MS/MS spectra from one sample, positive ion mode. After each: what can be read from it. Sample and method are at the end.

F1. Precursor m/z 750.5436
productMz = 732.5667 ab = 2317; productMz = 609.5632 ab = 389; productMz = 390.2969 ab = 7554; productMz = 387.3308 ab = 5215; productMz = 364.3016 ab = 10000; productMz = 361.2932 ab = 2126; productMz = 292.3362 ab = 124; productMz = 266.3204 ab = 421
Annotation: The ion is C43H77NO7P+. This scan alone may not settle the call. RT = 20.4 min

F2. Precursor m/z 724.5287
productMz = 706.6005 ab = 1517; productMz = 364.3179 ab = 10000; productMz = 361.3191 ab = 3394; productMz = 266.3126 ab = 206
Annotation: Best ion formula, uncertain: C41H75NO7P+. This scan alone may not settle the call. RT = 20.4 min

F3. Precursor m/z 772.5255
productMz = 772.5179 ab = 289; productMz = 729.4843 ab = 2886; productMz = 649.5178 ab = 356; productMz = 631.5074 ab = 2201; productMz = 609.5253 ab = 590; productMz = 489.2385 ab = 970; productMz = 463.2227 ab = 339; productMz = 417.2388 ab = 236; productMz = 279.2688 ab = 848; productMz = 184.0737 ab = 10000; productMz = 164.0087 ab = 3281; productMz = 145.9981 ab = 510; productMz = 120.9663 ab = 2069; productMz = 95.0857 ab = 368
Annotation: Losses from the precursor: C2H8NO4P to 631.5074. Best ion formula, uncertain: C43H76NNaO7P+. Class: Glycerophospholipids. (p = 0.76). RT = 20.4 min

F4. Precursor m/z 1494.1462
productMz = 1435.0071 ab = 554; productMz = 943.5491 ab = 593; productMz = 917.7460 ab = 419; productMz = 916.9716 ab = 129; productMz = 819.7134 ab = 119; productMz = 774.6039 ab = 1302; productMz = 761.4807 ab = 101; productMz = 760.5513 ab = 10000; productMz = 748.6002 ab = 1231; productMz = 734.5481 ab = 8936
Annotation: Best ion formula, uncertain: C80H164N2NaO16P2+. Another ion of the same compound would help confirm this. Much of the strong signal is not assigned to this ion. RT = 20.4 min

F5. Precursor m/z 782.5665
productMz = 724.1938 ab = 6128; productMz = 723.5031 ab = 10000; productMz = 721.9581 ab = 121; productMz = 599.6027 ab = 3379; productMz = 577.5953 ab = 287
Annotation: Best ion formula, uncertain: C42H82NNaO8P+. Much of the strong signal is not assigned to this ion. RT = 20.5 min

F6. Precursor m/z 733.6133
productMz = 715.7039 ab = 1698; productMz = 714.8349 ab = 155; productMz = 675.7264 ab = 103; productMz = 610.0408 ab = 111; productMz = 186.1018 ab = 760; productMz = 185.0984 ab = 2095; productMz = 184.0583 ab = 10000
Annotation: Best ion formula, uncertain: C41H84N2O6P+. What was isolated is the M+2 isotope of that ion. RT = 20.6 min

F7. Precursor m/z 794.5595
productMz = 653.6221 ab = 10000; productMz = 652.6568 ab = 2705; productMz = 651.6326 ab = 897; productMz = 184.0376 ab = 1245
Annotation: Best ion formula, uncertain: C45H79NO8P+. What was isolated is the M+2 isotope of that ion. RT = 20.8 min

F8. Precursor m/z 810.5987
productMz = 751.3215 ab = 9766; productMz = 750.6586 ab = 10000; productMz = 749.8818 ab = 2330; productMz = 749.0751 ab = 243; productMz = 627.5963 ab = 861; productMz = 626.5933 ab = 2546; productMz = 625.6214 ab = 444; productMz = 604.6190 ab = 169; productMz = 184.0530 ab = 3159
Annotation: Best ion formula, uncertain: C46H85NO8P+. This scan alone may not settle the call. Much of the strong signal is not assigned to this ion. RT = 20.8 min

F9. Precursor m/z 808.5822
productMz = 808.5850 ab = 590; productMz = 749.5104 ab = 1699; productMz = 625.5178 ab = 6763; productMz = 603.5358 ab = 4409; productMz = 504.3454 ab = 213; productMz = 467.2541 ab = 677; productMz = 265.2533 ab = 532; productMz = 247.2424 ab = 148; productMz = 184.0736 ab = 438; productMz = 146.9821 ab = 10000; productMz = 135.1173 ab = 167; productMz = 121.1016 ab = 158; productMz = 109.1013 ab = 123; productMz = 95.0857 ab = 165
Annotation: Losses from the precursor: C3H9N to 749.5104. A weak lead: PC 36:2, C44H84NO8P, [M+Na]+. This scan alone may not settle the call. (p = 0.66). RT = 20.9 min

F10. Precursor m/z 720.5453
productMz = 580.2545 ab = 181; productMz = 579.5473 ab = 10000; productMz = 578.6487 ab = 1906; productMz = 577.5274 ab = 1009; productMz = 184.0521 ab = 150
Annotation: Best ion formula, uncertain: C39H77NO8P+. What was isolated is the M+2 isotope of that ion. RT = 21.0 min

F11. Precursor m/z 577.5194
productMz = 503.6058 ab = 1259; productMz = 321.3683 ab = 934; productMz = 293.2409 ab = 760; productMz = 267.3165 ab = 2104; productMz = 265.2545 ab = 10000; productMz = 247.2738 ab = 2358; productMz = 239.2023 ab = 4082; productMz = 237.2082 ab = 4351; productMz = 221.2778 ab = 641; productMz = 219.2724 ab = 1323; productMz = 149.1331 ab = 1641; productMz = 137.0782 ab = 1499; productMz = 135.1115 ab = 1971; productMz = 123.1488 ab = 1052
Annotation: Best ion formula, uncertain: C37H69O4+. RT = 21.1 min

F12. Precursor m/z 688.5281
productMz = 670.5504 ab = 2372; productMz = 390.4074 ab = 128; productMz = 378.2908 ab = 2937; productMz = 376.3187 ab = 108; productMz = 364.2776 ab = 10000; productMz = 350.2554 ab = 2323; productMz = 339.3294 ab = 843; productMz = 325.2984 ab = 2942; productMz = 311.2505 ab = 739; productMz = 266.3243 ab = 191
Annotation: C38H75NO7P+; most likely C38H74NO7P as [M+H]+. No structure assigned. This scan alone may not settle the call. (p = 0.93). RT = 21.1 min

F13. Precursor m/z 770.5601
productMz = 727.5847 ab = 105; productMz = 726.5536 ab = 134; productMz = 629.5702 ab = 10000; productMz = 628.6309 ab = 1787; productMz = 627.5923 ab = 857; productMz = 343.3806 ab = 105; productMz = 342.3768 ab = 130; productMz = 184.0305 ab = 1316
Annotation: Best ion formula, uncertain: C43H79NO8P+. What was isolated is the M+2 isotope of that ion. RT = 21.2 min

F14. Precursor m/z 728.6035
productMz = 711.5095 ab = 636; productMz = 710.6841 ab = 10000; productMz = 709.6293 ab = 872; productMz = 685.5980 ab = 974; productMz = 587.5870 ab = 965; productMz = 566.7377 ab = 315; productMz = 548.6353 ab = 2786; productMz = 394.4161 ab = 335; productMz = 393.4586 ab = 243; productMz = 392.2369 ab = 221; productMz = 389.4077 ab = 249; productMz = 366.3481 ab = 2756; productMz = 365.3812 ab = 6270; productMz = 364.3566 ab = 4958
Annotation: Best ion formula, uncertain: C42H82NO8+. This scan alone may not settle the call. RT = 21.2 min

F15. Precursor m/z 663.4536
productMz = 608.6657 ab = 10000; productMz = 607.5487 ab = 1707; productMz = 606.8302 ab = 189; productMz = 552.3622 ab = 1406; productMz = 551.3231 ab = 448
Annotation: The ion is C42H64O4P+. This scan alone may not settle the call. Much of the strong signal is not assigned to this ion. RT = 21.3 min

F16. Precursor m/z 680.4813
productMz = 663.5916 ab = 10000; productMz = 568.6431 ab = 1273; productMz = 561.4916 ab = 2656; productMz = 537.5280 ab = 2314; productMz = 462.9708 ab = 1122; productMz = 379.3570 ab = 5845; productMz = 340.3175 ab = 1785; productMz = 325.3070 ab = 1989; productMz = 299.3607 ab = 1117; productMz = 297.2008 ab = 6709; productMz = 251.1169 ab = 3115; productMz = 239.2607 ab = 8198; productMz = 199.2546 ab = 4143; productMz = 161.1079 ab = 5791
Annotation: Best ion formula, uncertain: C42H67NO4P+. Another ion of the same compound would help confirm this. RT = 21.3 min

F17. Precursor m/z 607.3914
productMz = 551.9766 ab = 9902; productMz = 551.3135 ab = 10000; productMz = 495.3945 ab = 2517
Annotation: Best ion formula, uncertain: C38H56O4P+. This scan alone may not settle the call. Much of the strong signal is not assigned to this ion. RT = 21.4 min

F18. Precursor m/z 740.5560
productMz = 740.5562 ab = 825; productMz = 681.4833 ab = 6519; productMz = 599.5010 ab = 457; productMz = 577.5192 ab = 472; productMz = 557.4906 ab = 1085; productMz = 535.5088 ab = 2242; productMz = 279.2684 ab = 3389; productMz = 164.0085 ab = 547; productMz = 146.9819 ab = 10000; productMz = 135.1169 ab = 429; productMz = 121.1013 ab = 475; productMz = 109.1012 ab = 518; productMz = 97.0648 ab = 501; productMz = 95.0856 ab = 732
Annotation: Losses from the precursor: C3H9N to 681.4833. C40H80NNaO7P+; most likely C40H80NO7P as [M+Na]+. No structure assigned. (p = 0.88). RT = 21.4 min

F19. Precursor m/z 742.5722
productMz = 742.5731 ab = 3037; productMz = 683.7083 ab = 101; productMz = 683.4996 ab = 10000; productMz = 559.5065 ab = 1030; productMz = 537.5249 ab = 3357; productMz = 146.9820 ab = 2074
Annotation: Losses from the precursor: C3H9N to 683.4996. C40H82NNaO7P+; most likely C40H82NO7P as [M+Na]+. No structure assigned. (p = 0.95). RT = 21.6 min

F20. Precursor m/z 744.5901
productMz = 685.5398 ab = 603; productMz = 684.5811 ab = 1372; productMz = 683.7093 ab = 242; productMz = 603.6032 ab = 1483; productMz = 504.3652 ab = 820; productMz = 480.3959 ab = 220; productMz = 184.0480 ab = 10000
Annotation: Best ion formula, uncertain: C42H83NO7P+. This scan alone may not settle the call. RT = 21.6 min

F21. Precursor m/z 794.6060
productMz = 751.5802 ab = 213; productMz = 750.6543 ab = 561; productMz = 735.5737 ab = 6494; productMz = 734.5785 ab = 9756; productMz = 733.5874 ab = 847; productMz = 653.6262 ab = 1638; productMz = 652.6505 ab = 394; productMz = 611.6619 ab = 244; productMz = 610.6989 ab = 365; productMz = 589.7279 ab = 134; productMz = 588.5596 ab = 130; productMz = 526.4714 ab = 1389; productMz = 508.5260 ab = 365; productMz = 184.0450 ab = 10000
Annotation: Best ion formula, uncertain: C46H85NO7P+. This scan alone may not settle the call. RT = 21.7 min

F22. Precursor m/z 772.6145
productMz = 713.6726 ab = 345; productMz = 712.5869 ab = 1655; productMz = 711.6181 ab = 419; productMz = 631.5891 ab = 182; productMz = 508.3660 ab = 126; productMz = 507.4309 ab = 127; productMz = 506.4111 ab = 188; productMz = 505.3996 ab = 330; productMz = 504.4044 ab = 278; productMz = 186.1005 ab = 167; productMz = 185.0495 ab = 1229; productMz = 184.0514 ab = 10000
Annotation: Best ion formula, uncertain: C44H85NO7P+. What was isolated is the M+2 isotope of that ion. (p = 0.52). RT = 21.7 min

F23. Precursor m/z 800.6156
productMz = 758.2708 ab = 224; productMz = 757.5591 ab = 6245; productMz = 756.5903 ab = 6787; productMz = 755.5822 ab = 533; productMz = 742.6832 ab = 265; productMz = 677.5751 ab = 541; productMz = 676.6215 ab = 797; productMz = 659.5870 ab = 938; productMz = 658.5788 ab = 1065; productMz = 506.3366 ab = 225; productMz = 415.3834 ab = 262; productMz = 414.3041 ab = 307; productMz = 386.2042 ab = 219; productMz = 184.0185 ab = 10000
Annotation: Best ion formula, uncertain: C45H87NO8P+. This scan alone may not settle the call. RT = 21.7 min

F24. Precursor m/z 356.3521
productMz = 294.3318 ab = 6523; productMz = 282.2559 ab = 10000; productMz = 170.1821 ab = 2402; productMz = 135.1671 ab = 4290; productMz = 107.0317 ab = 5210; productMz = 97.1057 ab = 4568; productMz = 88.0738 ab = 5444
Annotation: The ion is C22H46NO2+. Much of the strong signal is not assigned to this ion. RT = 21.7 min

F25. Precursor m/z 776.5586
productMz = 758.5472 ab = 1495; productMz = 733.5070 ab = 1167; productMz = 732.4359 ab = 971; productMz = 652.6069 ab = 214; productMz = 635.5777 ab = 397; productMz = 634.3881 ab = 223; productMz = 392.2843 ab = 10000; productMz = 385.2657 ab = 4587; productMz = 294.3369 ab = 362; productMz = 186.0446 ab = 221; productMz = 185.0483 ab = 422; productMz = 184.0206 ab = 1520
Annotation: Losses from the precursor: H2O to 758.5472. Best ion formula, uncertain: C45H79NO7P+. Class: Glycerophospholipids. This scan alone may not settle the call. (p = 0.83). RT = 21.8 min

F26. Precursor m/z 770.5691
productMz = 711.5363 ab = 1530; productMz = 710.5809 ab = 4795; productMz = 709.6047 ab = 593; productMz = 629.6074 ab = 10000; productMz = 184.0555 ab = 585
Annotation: Best ion formula, uncertain: C43H81NO8P+. RT = 21.8 min

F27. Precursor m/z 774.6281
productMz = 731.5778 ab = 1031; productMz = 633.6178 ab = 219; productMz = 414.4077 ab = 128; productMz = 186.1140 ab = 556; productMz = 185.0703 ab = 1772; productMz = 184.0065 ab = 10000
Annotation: Best ion formula, uncertain: C44H87NO7P+. What was isolated is the M+2 isotope of that ion. (p = 0.56). RT = 21.8 min

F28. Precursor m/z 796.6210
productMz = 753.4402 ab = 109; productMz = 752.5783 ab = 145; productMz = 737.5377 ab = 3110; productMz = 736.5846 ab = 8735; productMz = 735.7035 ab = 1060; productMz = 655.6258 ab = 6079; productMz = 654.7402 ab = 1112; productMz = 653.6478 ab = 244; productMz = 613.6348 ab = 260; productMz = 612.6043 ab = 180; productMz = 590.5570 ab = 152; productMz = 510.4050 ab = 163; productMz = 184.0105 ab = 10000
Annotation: Best ion formula, uncertain: C46H87NO7P+. This scan alone may not settle the call. Much of the strong signal is not assigned to this ion. RT = 21.9 min

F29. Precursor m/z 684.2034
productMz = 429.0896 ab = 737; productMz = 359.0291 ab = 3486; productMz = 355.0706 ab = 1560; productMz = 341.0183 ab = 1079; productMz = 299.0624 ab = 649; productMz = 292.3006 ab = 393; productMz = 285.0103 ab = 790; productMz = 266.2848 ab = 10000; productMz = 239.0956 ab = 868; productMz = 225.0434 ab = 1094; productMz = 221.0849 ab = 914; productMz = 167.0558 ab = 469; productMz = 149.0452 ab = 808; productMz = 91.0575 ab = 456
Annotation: Reads as siloxane background ion. (p = 0.95). RT = 21.9 min

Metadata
Sample origin: Homo sapiens
Acquired on: LTQ Orbitrap Velos
Strain: HEK293T
Time: 48 h
Material: cells
Treatment: viral protein NSP10 plasmid
Dataset: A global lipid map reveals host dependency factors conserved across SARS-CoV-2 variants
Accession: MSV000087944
